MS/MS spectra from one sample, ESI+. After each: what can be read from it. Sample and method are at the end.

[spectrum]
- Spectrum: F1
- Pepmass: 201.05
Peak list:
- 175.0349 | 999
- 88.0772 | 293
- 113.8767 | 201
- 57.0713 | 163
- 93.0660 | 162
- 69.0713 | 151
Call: Unassigned. Eluted at 5.5 min.

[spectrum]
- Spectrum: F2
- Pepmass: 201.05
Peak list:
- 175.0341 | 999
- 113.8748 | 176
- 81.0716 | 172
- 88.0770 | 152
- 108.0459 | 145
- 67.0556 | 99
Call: No annotation. Eluted at 5.9 min.

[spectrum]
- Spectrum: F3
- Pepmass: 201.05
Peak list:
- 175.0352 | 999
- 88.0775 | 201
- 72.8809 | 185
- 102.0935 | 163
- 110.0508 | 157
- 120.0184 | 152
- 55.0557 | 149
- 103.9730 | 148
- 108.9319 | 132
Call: Unknown. Eluted at 6.2 min.

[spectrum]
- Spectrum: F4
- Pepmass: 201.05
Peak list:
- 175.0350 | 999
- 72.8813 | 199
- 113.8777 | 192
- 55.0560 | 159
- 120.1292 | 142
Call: Unknown. Eluted at 5.7 min.

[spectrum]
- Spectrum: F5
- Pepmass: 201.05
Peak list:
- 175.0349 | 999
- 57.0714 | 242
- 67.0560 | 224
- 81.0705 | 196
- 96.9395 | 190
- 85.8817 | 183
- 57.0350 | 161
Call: No confident match or formula. Eluted at 5.2 min.

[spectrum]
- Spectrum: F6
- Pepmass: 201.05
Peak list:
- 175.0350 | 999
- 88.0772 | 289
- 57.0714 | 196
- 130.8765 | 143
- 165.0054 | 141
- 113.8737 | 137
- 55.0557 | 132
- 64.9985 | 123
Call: No confident match or formula. Eluted at 6.1 min.

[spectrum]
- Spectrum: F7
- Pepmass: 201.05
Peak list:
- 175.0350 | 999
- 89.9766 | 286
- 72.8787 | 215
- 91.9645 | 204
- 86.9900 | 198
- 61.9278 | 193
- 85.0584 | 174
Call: Unassigned. Eluted at 6.1 min.

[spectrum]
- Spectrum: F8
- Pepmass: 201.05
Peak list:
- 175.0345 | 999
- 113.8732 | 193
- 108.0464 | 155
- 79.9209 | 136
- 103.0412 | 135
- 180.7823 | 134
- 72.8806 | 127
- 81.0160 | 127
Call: Unassigned. Eluted at 5.6 min.

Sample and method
Listed for the study as a whole: Bacteria, Fungi
MS platform: Q Exactive Plus
Study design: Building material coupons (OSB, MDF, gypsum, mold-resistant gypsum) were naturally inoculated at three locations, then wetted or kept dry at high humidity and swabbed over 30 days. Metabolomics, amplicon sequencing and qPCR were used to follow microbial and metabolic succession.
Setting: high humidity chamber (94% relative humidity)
Material: building material coupon swab
Dataset: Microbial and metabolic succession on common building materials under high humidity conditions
